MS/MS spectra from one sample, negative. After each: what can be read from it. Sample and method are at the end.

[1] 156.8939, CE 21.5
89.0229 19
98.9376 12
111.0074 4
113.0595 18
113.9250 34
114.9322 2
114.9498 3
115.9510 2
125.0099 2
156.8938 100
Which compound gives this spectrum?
Reads as inorganic or metal-containing ion. Confidence 0.80. The spectrum may be mixed. It comes off at 34.5 min.

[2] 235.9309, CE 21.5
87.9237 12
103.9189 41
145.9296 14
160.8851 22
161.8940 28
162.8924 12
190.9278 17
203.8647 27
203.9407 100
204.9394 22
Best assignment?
Reads as inorganic or metal-containing ion. Confidence 0.80. The spectrum may be mixed. It comes off at 34.3 min.

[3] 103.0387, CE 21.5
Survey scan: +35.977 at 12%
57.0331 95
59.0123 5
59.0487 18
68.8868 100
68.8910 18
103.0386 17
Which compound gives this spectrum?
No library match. No confident formula. Losses from the precursor: CO2 to 59.0487, CH2O2 to 57.0331. It comes off at 34.3 min.

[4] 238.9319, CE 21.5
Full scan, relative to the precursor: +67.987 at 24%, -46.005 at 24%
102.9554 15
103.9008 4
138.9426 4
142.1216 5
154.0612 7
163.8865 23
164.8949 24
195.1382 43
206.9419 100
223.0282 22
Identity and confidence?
Reads as inorganic or metal-containing ion. Confidence 0.80. It comes off at 34.4 min.

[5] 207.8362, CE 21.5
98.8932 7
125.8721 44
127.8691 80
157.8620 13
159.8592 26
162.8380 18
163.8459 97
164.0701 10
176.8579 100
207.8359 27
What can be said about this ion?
Reads as inorganic or metal-containing ion. Confidence 0.80. The spectrum may be mixed. It comes off at 34.5 min.

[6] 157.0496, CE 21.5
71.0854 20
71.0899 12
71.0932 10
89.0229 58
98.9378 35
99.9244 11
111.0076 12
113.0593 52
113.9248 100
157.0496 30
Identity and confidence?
Reads as inorganic or metal-containing ion. This scan alone may not settle the call. Confidence 0.78. The spectrum may be mixed. It comes off at 34.4 min.

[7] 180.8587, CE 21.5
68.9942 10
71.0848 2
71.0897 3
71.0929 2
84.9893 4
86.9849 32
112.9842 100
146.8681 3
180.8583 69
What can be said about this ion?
Reads as inorganic or metal-containing ion. Confidence 0.80. The spectrum may be mixed. It comes off at 34.4 min.

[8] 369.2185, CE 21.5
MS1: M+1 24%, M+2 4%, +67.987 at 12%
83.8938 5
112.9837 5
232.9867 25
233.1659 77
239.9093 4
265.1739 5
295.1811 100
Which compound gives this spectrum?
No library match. Formula candidates: C22H29N2O3- 0.86. The first would be C22H30N2O3 as [M-H]-. Assuming C22H29N2O3-: assigned ions: 295.1811 C19H23N2O-, 233.1659 C14H21N2O-. It comes off at 34.5 min.

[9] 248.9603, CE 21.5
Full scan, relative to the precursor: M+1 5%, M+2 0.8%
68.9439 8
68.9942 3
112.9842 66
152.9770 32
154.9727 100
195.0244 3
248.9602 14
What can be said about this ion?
Reads as inorganic or metal-containing ion. Confidence 0.80. It comes off at 34.5 min.

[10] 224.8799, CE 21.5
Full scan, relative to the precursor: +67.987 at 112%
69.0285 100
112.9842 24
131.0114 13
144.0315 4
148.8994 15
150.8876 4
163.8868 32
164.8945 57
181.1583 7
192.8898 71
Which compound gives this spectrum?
Reads as inorganic or metal-containing ion. Confidence 0.80. It comes off at 34.4 min.

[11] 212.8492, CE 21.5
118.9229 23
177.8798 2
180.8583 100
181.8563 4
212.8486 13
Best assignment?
Reads as inorganic or metal-containing ion. Confidence 0.80. It comes off at 34.5 min.

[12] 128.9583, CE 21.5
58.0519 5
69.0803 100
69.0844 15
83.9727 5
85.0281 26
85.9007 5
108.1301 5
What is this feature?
Reads as inorganic or metal-containing ion. This scan alone may not settle the call. Confidence 0.78. The spectrum may be mixed. It comes off at 34.3 min.

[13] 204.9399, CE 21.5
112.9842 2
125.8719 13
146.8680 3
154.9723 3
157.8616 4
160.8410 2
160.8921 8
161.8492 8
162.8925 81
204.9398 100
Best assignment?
Reads as inorganic or metal-containing ion. Confidence 0.80. It comes off at 34.4 min.

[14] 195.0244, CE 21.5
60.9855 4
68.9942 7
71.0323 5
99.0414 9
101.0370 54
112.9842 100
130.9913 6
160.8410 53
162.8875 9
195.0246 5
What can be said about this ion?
Reads as inorganic or metal-containing ion. Confidence 0.80. It comes off at 34.5 min.

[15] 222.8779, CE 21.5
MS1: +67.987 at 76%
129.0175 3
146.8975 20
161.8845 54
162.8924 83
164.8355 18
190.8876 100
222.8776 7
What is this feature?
Reads as inorganic or metal-containing ion. Confidence 0.80. It comes off at 34.5 min.

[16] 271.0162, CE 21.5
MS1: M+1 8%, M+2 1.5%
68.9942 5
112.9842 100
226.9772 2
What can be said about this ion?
Reads as inorganic or metal-containing ion. Confidence 0.80. It comes off at 34.4 min.

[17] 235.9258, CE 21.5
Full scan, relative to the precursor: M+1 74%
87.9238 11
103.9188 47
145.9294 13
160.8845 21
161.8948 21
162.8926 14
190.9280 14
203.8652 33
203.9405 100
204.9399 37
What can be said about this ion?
Reads as inorganic or metal-containing ion. Confidence 0.80. It comes off at 34.5 min.

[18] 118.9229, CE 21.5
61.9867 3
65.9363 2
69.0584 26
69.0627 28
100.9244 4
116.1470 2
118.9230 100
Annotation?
Reads as inorganic or metal-containing ion. This scan alone may not settle the call. Confidence 0.78. It comes off at 34.5 min.

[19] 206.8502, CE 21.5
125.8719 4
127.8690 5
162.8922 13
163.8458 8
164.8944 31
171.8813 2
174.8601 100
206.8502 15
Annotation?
Reads as inorganic or metal-containing ion. Confidence 0.80. The spectrum may be mixed. It comes off at 34.6 min.

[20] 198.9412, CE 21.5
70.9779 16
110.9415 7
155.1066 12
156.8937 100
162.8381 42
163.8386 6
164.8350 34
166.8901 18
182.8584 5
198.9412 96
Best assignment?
Reads as inorganic or metal-containing ion. Confidence 0.80. It comes off at 34.5 min.

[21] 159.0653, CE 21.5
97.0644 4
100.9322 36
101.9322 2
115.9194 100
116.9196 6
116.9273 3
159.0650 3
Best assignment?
Reads as inorganic or metal-containing ion. Confidence 0.80. The spectrum may be mixed. It comes off at 34.5 min.

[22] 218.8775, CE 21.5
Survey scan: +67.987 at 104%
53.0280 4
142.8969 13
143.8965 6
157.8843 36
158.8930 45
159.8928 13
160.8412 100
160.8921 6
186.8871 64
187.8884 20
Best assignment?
Reads as inorganic or metal-containing ion. Confidence 0.80. It comes off at 34.5 min.

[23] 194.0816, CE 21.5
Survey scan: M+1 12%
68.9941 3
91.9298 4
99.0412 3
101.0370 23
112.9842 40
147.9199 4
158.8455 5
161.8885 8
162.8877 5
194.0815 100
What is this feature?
Reads as inorganic or metal-containing ion. This scan alone may not settle the call. Confidence 0.78. It comes off at 34.5 min.

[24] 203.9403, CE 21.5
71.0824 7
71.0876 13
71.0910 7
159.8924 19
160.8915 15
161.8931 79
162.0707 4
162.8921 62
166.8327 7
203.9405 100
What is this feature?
Reads as inorganic or metal-containing ion. Confidence 0.80. It comes off at 34.5 min.

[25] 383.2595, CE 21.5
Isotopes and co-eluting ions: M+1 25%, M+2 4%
163.1113 2
207.1381 1 C13H19O2-
337.2171 1 C23H29O2- loss of C2H6O
383.2594 100 C25H35O3- (precursor)
Best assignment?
C25H35O3-; most likely C25H36O3 as [M-H]-. No structure assigned. Likely class: Benzene and substituted derivatives. Confidence 0.99. It comes off at 34.5 min.

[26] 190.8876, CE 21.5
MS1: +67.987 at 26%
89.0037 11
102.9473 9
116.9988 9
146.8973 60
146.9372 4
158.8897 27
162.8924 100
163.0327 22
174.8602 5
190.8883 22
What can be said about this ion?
Reads as inorganic or metal-containing ion. Confidence 0.80. It comes off at 34.5 min.

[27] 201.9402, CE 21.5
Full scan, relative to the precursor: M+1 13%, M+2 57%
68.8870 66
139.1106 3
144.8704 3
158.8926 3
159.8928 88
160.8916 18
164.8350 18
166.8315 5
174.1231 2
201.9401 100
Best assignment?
Reads as inorganic or metal-containing ion. Confidence 0.80. It comes off at 34.5 min.

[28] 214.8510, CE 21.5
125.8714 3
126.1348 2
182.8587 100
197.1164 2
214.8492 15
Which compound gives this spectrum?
Reads as inorganic or metal-containing ion. Confidence 0.80. The spectrum may be mixed. It comes off at 34.6 min.

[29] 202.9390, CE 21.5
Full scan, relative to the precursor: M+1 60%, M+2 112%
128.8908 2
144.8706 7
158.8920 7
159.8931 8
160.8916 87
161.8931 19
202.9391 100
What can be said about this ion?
Reads as inorganic or metal-containing ion. Confidence 0.80. It comes off at 34.6 min.

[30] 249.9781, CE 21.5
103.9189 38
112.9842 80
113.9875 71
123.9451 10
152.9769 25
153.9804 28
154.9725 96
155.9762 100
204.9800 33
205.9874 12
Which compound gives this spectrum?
Reads as inorganic or metal-containing ion. Confidence 0.80. The spectrum may be mixed. It comes off at 34.4 min.

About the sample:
Organism or sample type: Solanum lycopersicum
Instrument: Thermo Q Exactive Plus Orbitrap
Sample metadata: material: roots; strain: Moneymaker; extract: isopropanol/chloroform/methanol lipid extraction; method: C30 reversed phase, negative mode; treatment: hypoxia (48 h waterlogging); chromatography: Reversed phase; Thermo Accucore C30 (150 x 2.1mm,2.6um)
Title: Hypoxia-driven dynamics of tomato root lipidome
